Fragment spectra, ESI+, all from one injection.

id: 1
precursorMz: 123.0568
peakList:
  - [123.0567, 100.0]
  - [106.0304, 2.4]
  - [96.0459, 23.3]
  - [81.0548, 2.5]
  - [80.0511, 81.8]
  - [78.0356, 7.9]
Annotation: Likely Nicotinamide, NC(=O)c1cccnc1 (C6H6N2O, [M+H]+). Class: Pyridines and derivatives. A better scan would help confirm this. Retention time: 20 s.
Possible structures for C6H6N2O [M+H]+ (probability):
Nicotinamide, NC(=O)c1cccnc1 (78%)
not listed (22%)
Fragment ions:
78.0356 C5H4N+
80.0511 C5H6N+
96.0459 C5H6NO+
123.0567 C6H7N2O+ precursor

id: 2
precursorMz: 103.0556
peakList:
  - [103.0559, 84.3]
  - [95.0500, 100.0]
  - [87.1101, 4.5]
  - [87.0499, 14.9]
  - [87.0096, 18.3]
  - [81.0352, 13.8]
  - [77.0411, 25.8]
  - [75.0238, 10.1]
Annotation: Best ion formula, uncertain: C8H7+. Another ion of the same compound would help confirm this. Retention time: 44 s.

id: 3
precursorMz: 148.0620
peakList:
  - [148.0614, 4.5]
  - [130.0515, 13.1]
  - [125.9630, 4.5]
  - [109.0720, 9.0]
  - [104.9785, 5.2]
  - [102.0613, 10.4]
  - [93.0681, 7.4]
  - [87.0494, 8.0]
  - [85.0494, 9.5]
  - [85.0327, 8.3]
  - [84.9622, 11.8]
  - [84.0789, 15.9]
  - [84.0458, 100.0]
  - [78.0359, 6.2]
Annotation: [M+H]+ of C5H9NO4; best candidate, uncertain: glutamic acid, NC(CCC(=O)O)C(=O)O. Class: Carboxylic acids and derivatives. A better scan would help confirm this. Retention time: 30 s.
Possible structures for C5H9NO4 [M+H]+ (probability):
glutamic acid, NC(CCC(=O)O)C(=O)O (61%)
4-amino-4-(dioxiran-3-yl)butanoic acid, NC(CCC(=O)O)C1OO1 (3%)
not listed (36%)
Fragment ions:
84.0458 C4H6NO+
130.0515 C5H8NO3+
148.0614 C5H10NO4+ precursor

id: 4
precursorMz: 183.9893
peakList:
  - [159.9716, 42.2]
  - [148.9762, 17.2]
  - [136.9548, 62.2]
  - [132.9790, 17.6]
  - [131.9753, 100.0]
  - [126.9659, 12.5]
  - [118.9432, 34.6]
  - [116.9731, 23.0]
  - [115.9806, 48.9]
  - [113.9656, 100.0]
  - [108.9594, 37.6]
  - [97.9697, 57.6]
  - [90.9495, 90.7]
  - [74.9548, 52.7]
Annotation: Reads as inorganic or metal-containing ion. Retention time: 39 s.

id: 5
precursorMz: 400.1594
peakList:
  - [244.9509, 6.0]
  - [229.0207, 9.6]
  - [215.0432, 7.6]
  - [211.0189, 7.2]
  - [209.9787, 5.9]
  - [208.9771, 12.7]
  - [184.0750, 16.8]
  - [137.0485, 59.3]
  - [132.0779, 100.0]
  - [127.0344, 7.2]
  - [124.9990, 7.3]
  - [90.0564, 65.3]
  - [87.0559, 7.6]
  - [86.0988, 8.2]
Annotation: Fragments with one fitting formula: 90.0564 C3H8NO2+, 87.0559 C3H7N2O+, 86.0988 C5H12N+. Retention time: 33 s.

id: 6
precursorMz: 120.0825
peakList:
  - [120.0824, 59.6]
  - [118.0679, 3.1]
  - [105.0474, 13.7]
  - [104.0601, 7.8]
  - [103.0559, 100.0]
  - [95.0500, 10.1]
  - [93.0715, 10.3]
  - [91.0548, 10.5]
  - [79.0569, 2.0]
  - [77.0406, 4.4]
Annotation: Ion formula C8H10N+; adduct and structure open. A better scan would help confirm this. Retention time: 41 s.
Fragment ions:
77.0406 C6H5+
91.0548 C7H7+
93.0715 C7H9+
103.0559 C8H7+
120.0824 C8H10N+ precursor

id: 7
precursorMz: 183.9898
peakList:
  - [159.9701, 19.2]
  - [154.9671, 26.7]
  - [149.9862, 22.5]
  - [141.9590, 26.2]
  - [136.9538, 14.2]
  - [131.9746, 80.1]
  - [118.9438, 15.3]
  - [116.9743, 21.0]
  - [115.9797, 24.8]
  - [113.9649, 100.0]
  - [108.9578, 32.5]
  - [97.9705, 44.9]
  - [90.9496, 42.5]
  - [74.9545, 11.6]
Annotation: Reads as inorganic or metal-containing ion. Retention time: 36 s.

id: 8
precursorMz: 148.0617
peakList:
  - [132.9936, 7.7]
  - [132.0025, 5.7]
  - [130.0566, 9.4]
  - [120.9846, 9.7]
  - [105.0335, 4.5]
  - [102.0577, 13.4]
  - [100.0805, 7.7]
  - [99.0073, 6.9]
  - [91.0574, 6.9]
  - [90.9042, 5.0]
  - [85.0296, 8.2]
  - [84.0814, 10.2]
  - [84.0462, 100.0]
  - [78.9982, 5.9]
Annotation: [M+H]+ of C5H9NO4; best candidate, uncertain: glutamic acid, NC(CCC(=O)O)C(=O)O. Class: Carboxylic acids and derivatives. A better scan would help confirm this. Retention time: 37 s.
Possible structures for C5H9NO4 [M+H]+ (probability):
glutamic acid, NC(CCC(=O)O)C(=O)O (62%)
4-amino-4-(dioxiran-3-yl)butanoic acid, NC(CCC(=O)O)C1OO1 (3%)
not listed (35%)
Fragment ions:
84.0462 C4H6NO+
85.0296 C4H5O2+
99.0073 C4H3O3+
102.0577 C4H8NO2+

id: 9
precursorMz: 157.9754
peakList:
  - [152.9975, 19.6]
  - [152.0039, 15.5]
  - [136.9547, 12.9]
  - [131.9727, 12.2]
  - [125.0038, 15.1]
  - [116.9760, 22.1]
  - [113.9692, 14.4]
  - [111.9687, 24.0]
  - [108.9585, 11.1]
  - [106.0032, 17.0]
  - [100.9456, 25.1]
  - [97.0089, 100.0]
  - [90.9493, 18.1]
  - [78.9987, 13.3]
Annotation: Reads as inorganic or metal-containing ion. A better scan would help confirm this. Retention time: 41 s.

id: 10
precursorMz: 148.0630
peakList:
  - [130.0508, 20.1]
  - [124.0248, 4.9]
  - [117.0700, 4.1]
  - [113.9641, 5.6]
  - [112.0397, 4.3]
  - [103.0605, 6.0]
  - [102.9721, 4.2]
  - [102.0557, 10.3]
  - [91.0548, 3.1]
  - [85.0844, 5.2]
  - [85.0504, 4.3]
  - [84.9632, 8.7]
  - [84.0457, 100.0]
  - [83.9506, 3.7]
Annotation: Fragments with one fitting formula: 102.0557 C4H8NO2+, 84.0457 C4H6NO+. Retention time: 34 s.

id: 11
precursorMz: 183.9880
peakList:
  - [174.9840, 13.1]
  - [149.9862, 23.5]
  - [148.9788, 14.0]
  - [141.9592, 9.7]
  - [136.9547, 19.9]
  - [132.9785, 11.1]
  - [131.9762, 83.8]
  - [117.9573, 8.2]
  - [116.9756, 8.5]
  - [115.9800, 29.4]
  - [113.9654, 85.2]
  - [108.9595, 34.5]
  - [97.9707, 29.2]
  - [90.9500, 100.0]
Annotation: Reads as inorganic or metal-containing ion. Retention time: 41 s.

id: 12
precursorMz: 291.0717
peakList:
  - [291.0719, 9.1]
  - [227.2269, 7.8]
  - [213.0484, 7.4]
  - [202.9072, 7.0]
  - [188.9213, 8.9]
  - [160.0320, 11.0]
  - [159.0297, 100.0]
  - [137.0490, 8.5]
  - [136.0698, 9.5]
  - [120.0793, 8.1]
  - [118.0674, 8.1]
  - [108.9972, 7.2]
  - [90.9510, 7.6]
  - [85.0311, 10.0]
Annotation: [M+Na]+ of C10H12N4O5; best candidate, uncertain: Inosine, O=c1nc[nH]c2c1ncn2C1OC(CO)C(O)C1O. Class: Purine nucleosides. A better scan would help confirm this. Retention time: 28 s.
Possible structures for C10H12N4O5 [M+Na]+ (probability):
Inosine, O=c1nc[nH]c2c1ncn2C1OC(CO)C(O)C1O (69%)
Allopurinol riboside, OCC1OC(n2ncc3c(O)ncnc32)C(O)C1O (4%)
not listed (27%)
Fragment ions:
85.0311 C4H5O2+
118.0674 C8H8N+
159.0297 C5H4N4NaO+
213.0484 C6H10N2NaO5+
291.0719 C10H12N4NaO5+ precursor

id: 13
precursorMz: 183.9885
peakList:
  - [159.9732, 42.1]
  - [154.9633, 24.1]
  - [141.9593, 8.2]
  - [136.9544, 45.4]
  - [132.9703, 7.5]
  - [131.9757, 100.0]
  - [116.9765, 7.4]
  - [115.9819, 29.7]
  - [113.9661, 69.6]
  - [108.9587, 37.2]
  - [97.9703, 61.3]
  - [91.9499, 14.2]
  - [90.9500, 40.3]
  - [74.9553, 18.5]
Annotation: Reads as inorganic or metal-containing ion. Retention time: 42 s.

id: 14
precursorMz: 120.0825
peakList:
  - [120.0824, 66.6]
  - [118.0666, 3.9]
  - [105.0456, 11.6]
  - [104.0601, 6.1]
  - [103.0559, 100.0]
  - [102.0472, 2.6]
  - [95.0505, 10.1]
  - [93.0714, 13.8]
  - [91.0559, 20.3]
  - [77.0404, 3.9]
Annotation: Ion formula C8H10N+; adduct and structure open. A better scan would help confirm this. Retention time: 44 s.
Fragment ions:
91.0559 C7H7+
93.0714 C7H9+
103.0559 C8H7+
120.0824 C8H10N+ precursor

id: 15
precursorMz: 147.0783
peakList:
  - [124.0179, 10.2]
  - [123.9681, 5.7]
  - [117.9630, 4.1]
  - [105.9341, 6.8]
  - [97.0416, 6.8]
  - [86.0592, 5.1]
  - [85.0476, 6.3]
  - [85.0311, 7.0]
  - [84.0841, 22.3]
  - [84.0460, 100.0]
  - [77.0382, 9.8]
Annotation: Likely Glutamine, NC(=O)CCC(N)C(=O)O (C5H10N2O3, [M+H]+). Class: Carboxylic acids and derivatives. A better scan would help confirm this. Retention time: 32 s.
Possible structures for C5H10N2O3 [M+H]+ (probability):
Glutamine, NC(=O)CCC(N)C(=O)O (85%)
not listed (15%)
Fragment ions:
84.0460 C4H6NO+
85.0311 C4H5O2+
86.0592 C4H8NO+
97.0416 C4H5N2O+

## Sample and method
Instrument: maXis
Run type: pooled QC
Title: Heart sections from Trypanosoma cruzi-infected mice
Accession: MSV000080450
